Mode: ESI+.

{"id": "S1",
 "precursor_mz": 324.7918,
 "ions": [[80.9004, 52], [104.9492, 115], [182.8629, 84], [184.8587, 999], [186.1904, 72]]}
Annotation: Reads as inorganic or metal-containing ion. Elutes at 400 s.

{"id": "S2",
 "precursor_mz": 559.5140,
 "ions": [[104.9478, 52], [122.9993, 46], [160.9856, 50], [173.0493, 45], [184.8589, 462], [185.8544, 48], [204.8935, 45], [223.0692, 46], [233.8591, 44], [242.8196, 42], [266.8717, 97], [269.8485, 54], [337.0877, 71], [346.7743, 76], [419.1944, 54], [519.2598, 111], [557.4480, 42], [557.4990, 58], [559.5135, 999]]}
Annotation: Reads as inorganic or metal-containing ion. Elutes at 440 s.

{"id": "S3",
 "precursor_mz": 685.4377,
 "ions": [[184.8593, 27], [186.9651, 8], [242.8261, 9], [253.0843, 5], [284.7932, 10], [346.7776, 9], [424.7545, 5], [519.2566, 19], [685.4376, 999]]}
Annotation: Ion formula probably C42H63NaO4P+. Another ion of the same compound would help confirm this. Elutes at 427 s.

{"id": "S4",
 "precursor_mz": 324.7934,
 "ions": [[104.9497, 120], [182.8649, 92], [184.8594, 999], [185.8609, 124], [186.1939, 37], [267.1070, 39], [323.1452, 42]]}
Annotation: Reads as inorganic or metal-containing ion. Elutes at 435 s.

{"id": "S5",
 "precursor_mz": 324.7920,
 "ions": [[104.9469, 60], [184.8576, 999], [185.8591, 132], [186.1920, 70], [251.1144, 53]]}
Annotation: Reads as inorganic or metal-containing ion. Elutes at 398 s.

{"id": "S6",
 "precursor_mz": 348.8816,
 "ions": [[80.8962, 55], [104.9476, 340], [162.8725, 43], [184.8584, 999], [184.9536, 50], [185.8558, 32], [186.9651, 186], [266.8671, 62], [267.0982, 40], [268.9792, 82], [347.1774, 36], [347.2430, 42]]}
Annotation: Reads as inorganic or metal-containing ion. Elutes at 434 s.

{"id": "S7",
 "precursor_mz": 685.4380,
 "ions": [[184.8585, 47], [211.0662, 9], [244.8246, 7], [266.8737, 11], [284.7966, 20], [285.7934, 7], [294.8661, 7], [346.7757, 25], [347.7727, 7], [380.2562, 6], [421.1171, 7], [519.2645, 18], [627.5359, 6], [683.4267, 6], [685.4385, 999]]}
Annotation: Ion formula probably C42H63NaO4P+. Another ion of the same compound would help confirm this. Elutes at 420 s.

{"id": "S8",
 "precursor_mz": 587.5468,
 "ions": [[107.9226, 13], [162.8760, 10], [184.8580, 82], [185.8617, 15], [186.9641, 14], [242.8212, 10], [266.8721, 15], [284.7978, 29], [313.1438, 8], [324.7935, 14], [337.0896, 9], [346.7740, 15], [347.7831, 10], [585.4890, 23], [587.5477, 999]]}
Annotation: Reads as inorganic or metal-containing ion. Elutes at 428 s.

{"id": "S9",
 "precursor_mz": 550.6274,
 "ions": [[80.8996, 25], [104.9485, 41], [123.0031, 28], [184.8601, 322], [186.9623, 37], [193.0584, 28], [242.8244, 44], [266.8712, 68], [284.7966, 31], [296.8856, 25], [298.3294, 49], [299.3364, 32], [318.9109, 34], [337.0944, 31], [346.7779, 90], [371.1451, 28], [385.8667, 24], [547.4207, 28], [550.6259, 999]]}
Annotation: Reads as inorganic or metal-containing ion. A better scan would help confirm this. Elutes at 432 s.

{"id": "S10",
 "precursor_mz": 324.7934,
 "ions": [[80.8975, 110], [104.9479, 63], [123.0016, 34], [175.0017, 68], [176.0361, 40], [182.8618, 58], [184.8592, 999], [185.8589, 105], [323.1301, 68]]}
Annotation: Reads as inorganic or metal-containing ion. Elutes at 430 s.

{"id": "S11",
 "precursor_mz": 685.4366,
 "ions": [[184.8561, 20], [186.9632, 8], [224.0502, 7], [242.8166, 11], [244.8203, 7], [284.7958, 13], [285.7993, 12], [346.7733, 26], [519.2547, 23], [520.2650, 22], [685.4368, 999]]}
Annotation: Ion formula probably C42H63NaO4P+. Another ion of the same compound would help confirm this. Elutes at 416 s.

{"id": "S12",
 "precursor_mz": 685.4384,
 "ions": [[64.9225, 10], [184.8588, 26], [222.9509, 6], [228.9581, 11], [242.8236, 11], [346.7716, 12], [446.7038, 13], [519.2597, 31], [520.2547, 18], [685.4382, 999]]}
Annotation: Ion formula probably C42H63NaO4P+. Another ion of the same compound would help confirm this. Elutes at 422 s.

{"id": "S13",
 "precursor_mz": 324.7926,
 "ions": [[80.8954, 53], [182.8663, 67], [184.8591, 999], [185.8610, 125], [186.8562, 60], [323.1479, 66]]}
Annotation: Reads as inorganic or metal-containing ion. Elutes at 391 s.

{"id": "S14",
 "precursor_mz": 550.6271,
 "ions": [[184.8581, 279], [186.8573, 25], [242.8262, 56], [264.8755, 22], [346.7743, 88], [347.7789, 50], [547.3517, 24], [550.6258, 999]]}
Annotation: Reads as inorganic or metal-containing ion. Elutes at 438 s.

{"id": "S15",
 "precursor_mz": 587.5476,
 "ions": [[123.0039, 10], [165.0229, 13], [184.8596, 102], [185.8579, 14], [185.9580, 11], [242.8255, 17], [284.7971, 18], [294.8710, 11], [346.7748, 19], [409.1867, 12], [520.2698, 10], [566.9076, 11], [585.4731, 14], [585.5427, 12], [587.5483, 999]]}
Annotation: Reads as inorganic or metal-containing ion. Elutes at 427 s.

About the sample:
Sample origin: Bifidobacterium longum subsp. infantis
MS platform: impact HD
Study design: Human gut bacteria were grown anaerobically in diluted BHI supplemented with coffee extract or a chemical mixture to study microbial biotransformation. Cultures of four species are compared with uninoculated medium controls and unsupplemented cultures.
Setting: anaerobic
Treatment: chemical mixture
Strain: ATCC 15697
Medium: diluted BHI
Time: 48 h
Extract: 50% methanol-water
Data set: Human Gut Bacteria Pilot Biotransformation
